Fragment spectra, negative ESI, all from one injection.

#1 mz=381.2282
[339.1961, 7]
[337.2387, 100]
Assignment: C21H33O6-; most likely C21H34O6 as [M-H]-. No structure assigned. Confidence 0.80.
Peaks:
  m/z 337.2387 C20H33O4- (loss of CO2)

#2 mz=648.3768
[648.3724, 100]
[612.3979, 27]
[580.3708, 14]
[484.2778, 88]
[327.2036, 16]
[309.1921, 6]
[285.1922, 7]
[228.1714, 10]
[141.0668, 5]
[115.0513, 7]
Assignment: Fragments with one fitting formula: 141.0668 C6H9N2O2-, 115.0513 C4H7N2O2-. No confident formula. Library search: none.

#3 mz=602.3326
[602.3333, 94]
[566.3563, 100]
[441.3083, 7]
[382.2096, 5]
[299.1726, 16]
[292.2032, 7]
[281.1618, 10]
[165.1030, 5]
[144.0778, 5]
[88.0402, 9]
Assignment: C28H49ClN5O7-; most likely C28H49N5O7 as [M+Cl]-. No structure assigned. Confidence 0.73.
Candidates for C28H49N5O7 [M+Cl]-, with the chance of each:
  17% Isariin C, CCCCCCC1CC(=O)NCC(=O)NC(C(C)C)C(=O)NC(CC(C)C)C(=O)NC(C)C(=O)NC(C)C(=O)O1
  3% CCCCC(C)C1CC(=O)NCC(=O)NC(C(C)C)C(=O)NC(CC(C)C)C(=O)NC(C)C(=O)NC(C)C(=O)O1 (in silico)
  80% other
Peaks:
  m/z 88.0402 C3H6NO2-
  m/z 144.0778 C5H10N3O2-
  m/z 165.1030 C9H13N2O-
  m/z 281.1618 C13H21N4O3-
  m/z 292.2032 C16H26N3O2-
  m/z 299.1726 C13H23N4O4-
  m/z 382.2096 C17H28N5O5-
  m/z 441.3083 C22H41N4O5- (loss of C6H8ClNO2)
  m/z 566.3563 C28H48N5O7- (loss of HCl)
  m/z 602.3333 precursor

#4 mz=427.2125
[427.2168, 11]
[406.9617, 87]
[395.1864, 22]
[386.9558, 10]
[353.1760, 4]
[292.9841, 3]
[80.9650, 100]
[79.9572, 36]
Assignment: The ion is C25H31O6-. This scan alone may not settle the call.

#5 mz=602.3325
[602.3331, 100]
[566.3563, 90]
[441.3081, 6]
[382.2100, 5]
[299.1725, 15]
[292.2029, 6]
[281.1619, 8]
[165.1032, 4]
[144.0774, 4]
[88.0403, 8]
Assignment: C28H49ClN5O7-; most likely C28H49N5O7 as [M+Cl]-. No structure assigned. Confidence 0.73.
Candidates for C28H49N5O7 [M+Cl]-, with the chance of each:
  17% Isariin C, CCCCCCC1CC(=O)NCC(=O)NC(C(C)C)C(=O)NC(CC(C)C)C(=O)NC(C)C(=O)NC(C)C(=O)O1
  3% CCCCC(C)C1CC(=O)NCC(=O)NC(C(C)C)C(=O)NC(CC(C)C)C(=O)NC(C)C(=O)NC(C)C(=O)O1 (in silico)
  80% other
Peaks:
  m/z 88.0403 C3H6NO2-
  m/z 144.0774 C5H10N3O2-
  m/z 165.1032 C9H13N2O-
  m/z 281.1619 C13H21N4O3-
  m/z 292.2029 C16H26N3O2-
  m/z 299.1725 C13H23N4O4-
  m/z 382.2100 C17H28N5O5-
  m/z 441.3081 C22H41N4O5- (loss of C6H8ClNO2)
  m/z 566.3563 C28H48N5O7- (loss of HCl)
  m/z 602.3331 precursor

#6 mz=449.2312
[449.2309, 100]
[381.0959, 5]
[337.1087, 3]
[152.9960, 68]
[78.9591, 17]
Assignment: A weak lead: PA 18:1, C21H39O8P, [M-H]-. Confidence 0.54.
Peaks:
  m/z 78.9591 O3P-
  m/z 152.9960 C3H6O5P-
  m/z 449.2309 precursor

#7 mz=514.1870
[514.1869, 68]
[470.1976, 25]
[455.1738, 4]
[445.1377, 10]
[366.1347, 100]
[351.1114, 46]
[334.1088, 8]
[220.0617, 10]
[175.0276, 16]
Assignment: C30H28NO7-; most likely C30H29NO7 as [M-H]-. No structure assigned. Confidence 0.89.
Peaks:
  m/z 175.0276 C9H5NO3-•
  m/z 220.0617 C11H10NO4-
  m/z 334.1088 C20H16NO4- (loss of C10H12O3)
  m/z 351.1114 C20H17NO5-•
  m/z 366.1347 C21H20NO5- (loss of C9H8O2)
  m/z 470.1976 C29H28NO5- (loss of CO2)
  m/z 514.1869 precursor

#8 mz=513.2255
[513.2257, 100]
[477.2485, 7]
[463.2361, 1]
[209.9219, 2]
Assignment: Best ion formula, uncertain: C26H38ClO8-. Confidence 0.64.
Peaks:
  m/z 477.2485 C26H37O8- (loss of HCl)
  m/z 513.2257 precursor

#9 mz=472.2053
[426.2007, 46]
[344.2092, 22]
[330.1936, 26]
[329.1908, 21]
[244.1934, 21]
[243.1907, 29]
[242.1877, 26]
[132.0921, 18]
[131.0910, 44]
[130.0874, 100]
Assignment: Best ion formula, uncertain: C26H31O8-. What was isolated is the M+1 isotope of that ion.

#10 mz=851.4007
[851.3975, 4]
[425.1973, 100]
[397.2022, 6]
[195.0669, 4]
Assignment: Best ion formula, uncertain: C50H59O12-. Confidence 0.86.
Peaks:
  m/z 195.0669 C10H11O4-
  m/z 397.2022 C24H29O5-
  m/z 425.1973 C25H29O6-
  m/z 851.3975 precursor

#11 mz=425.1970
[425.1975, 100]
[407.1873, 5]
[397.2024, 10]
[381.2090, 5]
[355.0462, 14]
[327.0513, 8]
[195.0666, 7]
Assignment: C25H29O6-; most likely C25H30O6 as [M-H]-. No structure assigned.

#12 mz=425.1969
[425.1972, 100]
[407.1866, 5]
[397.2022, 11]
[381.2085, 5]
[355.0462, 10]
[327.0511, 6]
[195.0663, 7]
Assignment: C25H29O6-; most likely C25H30O6 as [M-H]-. No structure assigned. Confidence 0.90.
Peaks:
  m/z 195.0663 C10H11O4-
  m/z 397.2022 C24H29O5- (loss of CO)
  m/z 407.1866 C25H27O5- (loss of H2O)
  m/z 425.1972 precursor

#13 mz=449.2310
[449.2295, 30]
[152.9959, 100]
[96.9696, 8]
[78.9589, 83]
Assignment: A weak lead: LPA 18:2;O, C21H39O8P, [M-H]-. Confidence 0.94.
Peaks:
  m/z 78.9589 O3P-
  m/z 96.9696 H2O4P-
  m/z 152.9959 C3H6O5P-
  m/z 449.2295 precursor

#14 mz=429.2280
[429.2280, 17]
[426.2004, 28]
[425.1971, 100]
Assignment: The ion is C25H33O6-. This scan alone may not settle the call. Much of the strong signal is not assigned to this ion.

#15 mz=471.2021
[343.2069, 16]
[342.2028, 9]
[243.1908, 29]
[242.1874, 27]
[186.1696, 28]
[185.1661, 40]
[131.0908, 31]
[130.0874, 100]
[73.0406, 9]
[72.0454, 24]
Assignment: Best ion formula, uncertain: C26H31O8-. This scan alone may not settle the call. Much of the strong signal is not assigned to this ion.

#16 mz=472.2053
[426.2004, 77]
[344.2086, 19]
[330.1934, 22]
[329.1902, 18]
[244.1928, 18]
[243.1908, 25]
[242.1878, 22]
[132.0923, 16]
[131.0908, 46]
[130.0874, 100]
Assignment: Best ion formula, uncertain: C26H31O8-. What was isolated is the M+1 isotope of that ion.

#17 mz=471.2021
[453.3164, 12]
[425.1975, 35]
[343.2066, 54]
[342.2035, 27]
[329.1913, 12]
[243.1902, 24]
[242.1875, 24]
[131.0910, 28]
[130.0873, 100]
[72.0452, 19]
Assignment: Best ion formula, uncertain: C26H31O8-. This scan alone may not settle the call.

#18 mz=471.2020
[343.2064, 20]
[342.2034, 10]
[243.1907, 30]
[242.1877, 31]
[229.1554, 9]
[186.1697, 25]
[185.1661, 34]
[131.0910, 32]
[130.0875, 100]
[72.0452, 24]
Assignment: Best ion formula, uncertain: C26H31O8-. This scan alone may not settle the call.

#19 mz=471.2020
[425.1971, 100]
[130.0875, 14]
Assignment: Best ion formula, uncertain: C26H31O8-. Confidence 0.89.
Peaks:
  m/z 425.1971 C25H29O6- (loss of CH2O2)

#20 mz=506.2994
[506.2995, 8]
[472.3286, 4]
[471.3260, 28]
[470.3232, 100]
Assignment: C24H45ClN3O6-; most likely C24H45N3O6 as [M+Cl]-. No structure assigned. This ion alone may not settle the call. Confidence 0.87.
Peaks:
  m/z 470.3232 C24H44N3O6- (loss of HCl)
  m/z 506.2995 precursor

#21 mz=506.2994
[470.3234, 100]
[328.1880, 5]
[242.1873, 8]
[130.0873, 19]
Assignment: Best ion formula, uncertain: C24H45ClN3O6-. Confidence 0.68.
Peaks:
  m/z 130.0873 C6H12NO2-
  m/z 242.1873 C12H24N3O2-
  m/z 328.1880 C15H26N3O5- (loss of C9H19ClO)
  m/z 470.3234 C24H44N3O6- (loss of HCl)

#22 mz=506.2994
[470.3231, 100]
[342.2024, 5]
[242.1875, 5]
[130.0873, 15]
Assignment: Best ion formula, uncertain: C24H45ClN3O6-. Confidence 0.68.
Peaks:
  m/z 130.0873 C6H12NO2-
  m/z 242.1875 C12H24N3O2-
  m/z 470.3231 C24H44N3O6- (loss of HCl)

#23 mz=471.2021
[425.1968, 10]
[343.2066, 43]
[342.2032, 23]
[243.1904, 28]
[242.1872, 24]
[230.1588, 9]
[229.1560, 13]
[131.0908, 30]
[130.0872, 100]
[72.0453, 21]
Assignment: Best ion formula, uncertain: C26H31O8-. This scan alone may not settle the call.

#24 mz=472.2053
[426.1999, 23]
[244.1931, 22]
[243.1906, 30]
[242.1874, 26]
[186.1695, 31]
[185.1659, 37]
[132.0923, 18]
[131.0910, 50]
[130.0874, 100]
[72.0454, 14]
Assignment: Best ion formula, uncertain: C26H31O8-. What was isolated is the M+1 isotope of that ion.

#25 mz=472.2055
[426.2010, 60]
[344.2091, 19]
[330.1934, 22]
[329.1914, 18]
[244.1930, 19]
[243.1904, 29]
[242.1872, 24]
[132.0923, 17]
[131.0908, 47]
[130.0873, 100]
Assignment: Best ion formula, uncertain: C26H31O8-. What was isolated is the M+1 isotope of that ion.

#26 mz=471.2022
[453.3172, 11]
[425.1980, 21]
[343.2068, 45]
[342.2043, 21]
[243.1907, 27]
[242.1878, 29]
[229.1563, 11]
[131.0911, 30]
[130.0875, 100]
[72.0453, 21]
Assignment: Best ion formula, uncertain: C26H31O8-. This scan alone may not settle the call.

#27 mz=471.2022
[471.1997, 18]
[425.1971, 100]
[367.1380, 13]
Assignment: Best ion formula, uncertain: C26H31O8-. This scan alone may not settle the call. Confidence 0.87.
Peaks:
  m/z 425.1971 C25H29O6- (loss of CH2O2)
  m/z 471.1997 precursor

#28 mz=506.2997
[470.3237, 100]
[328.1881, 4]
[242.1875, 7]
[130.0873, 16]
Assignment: Best ion formula, uncertain: C24H45ClN3O6-. Confidence 0.68.
Peaks:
  m/z 130.0873 C6H12NO2-
  m/z 242.1875 C12H24N3O2-
  m/z 328.1881 C15H26N3O5- (loss of C9H19ClO)
  m/z 470.3237 C24H44N3O6- (loss of HCl)

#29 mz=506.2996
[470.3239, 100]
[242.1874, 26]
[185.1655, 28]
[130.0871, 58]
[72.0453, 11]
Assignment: Best ion formula, uncertain: C24H45ClN3O6-. Confidence 0.68.
Peaks:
  m/z 72.0453 C3H6NO-
  m/z 130.0871 C6H12NO2-
  m/z 185.1655 C10H21N2O-
  m/z 242.1874 C12H24N3O2-
  m/z 470.3239 C24H44N3O6- (loss of HCl)

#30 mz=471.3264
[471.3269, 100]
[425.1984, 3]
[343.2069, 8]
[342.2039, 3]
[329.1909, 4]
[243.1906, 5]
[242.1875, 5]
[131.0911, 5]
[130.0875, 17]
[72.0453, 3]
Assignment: C24H44N3O6-; most likely C24H45N3O6 as [M-H]-. No structure assigned. What was isolated is the M+1 isotope of that ion. Confidence 0.92.
